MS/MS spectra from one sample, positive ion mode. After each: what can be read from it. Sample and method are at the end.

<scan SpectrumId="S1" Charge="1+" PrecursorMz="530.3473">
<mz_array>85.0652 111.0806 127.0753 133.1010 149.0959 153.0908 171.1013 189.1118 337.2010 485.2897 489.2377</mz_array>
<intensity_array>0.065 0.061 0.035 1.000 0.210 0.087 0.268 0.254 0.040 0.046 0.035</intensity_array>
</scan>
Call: Ion C31H48NO6+, likely [M+NH4]+ of C31H44O6; structure open. Likely class: Benzene and substituted derivatives. It comes off at 7.7 min.
Peak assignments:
- m/z 485.2897 C29H41O6+
- m/z 337.2010 C19H29O5+
- m/z 189.1118 C9H17O4+
- m/z 171.1013 C9H15O3+
- m/z 153.0908 C9H13O2+
- m/z 149.0959 C10H13O+
- m/z 133.1010 C10H13+
- m/z 111.0806 C7H11O+
- m/z 85.0652 C5H9O+

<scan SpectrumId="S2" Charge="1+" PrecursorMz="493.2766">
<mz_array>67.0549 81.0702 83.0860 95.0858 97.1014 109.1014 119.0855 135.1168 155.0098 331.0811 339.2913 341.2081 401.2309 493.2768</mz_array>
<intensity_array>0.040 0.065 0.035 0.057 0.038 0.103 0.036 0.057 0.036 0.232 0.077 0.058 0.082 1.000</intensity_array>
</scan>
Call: Low-mass fragments fit 135.1168 C10H15+, 119.0855 C9H11+, 109.1014 C8H13+, 97.1014 C7H13+, 95.0858 C7H11+, 83.0860 C6H11+, 81.0702 C6H9+, 67.0549 C5H7+. It comes off at 7.5 min.

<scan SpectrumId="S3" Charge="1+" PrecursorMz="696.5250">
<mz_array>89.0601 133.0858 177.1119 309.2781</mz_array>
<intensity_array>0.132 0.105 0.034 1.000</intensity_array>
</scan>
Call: Tentatively CCCCCCCCC=CCCCCCCCC(=O)OCCOCCOCCOCCOCCOCCOCCOCCOCCO or a related isomer (C36H70O11, [M+NH4]+). Likely class: Fatty Acyls. It comes off at 7.9 min.
Possible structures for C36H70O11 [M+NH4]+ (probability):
- CCCCCCCCC=CCCCCCCCC(=O)OCCOCCOCCOCCOCCOCCOCCOCCOCCO, p=0.64
- something else, p=0.36
Peak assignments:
- m/z 309.2781 C20H37O2+
- m/z 133.0858 C6H13O3+
- m/z 89.0601 C4H9O2+

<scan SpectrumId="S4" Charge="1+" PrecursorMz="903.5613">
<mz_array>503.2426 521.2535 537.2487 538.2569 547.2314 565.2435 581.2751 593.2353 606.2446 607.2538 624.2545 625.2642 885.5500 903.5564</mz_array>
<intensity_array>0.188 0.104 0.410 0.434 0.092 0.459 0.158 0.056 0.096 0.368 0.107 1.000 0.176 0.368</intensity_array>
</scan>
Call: Tentatively C=Cc1c(C)c2cc3nc(c4c5nc(cc6[nH]c(cc1[nH]2)c(C)c6CC)C(C)=C5C(=O)OC4(O)C(=O)OC)C(CCC(=O)OCC=C(C)CCCC(C)CCCC(C)CCCC(C)C)C3C or a related isomer (C55H74N4O7, [M+H]+). Likely class: Tetrapyrroles and derivatives. It comes off at 7.9 min.
Possible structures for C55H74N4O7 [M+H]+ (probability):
- C=Cc1c(C)c2cc3nc(c4c5nc(cc6[nH]c(cc1[nH]2)c(C)c6CC)C(C)=C5C(=O)OC4(O)C(=O)OC)C(CCC(=O)OCC=C(C)CCCC(C)CCCC(C)CCCC(C)C)C3C, p=0.63
- something else, p=0.37
Peak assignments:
- m/z 903.5564 C55H75N4O7+ precursor
- m/z 885.5500 C55H73N4O6+
- m/z 625.2642 C35H37N4O7+
- m/z 607.2538 C35H35N4O6+
- m/z 581.2751 C34H37N4O5+
- m/z 565.2435 C33H33N4O5+
- m/z 537.2487 C32H33N4O4+

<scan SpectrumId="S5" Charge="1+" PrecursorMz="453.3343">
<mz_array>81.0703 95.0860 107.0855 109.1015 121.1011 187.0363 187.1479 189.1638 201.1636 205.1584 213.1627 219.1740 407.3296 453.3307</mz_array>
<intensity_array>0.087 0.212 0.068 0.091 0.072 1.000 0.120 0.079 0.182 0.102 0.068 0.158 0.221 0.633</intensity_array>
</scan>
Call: Losses from the precursor: CH2O2 to 407.3296. Tentative formulas, best first: C23H50O6P+ 0.84; C28H46NaO3+ 0.10. Top candidate: [M+H]+ of C23H49O6P. Under C23H50O6P+: main product ions: 407.3296 C22H48O4P+, 219.1740 C15H23O+, 205.1584 C14H21O+, 201.1636 C15H21+, 189.1638 C14H21+, 187.1479 C14H19+, 187.0363 C4H12O6P+, 121.1011 C9H13+, 109.1015 C8H13+, 107.0855 C8H11+, 95.0860 C7H11+, 81.0703 C6H9+. It comes off at 7.7 min.

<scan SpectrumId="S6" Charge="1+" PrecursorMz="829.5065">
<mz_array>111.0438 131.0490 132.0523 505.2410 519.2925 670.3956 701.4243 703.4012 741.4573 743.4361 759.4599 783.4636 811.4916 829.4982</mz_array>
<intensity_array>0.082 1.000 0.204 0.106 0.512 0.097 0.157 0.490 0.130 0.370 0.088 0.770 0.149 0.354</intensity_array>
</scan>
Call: Losses from the precursor: C2H6O to 783.4636. It comes off at 7.5 min.

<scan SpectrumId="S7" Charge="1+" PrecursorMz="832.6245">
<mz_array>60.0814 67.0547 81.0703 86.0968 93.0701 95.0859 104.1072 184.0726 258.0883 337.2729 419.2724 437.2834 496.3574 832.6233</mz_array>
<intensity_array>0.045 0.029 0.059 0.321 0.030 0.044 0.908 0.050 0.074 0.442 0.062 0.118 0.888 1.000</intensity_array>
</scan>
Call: Low-mass fragments fit 104.1072 C5H14NO+, 86.0968 C5H12N+, 81.0703 C6H9+. Commonly read as 104.1072 (choline), though other structures fit. It comes off at 7.9 min.

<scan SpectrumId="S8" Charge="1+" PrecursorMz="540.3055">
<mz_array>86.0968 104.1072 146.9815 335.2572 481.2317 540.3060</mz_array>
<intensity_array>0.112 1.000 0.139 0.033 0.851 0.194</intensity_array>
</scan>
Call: Ion C26H48NNaO7P+, likely [M+Na]+ of C26H48NO7P; structure open. Likely class: Glycerophospholipids. It comes off at 7.6 min.
Peak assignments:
- m/z 540.3060 C26H48NNaO7P+ precursor
- m/z 481.2317 C23H39NaO7P+
- m/z 146.9815 C2H5NaO4P+
- m/z 104.1072 C5H14NO+
- m/z 86.0968 C5H12N+

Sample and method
Species: Vitex agnus-castus
Instrument: Orbitrap Fusion
Study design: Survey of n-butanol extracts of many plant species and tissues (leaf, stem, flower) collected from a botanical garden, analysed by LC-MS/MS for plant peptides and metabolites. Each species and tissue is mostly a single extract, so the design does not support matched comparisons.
Sample: setting: botanical garden, adult live plants; material: flower
Study: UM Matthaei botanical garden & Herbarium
Keywords: Plant peptides
MassIVE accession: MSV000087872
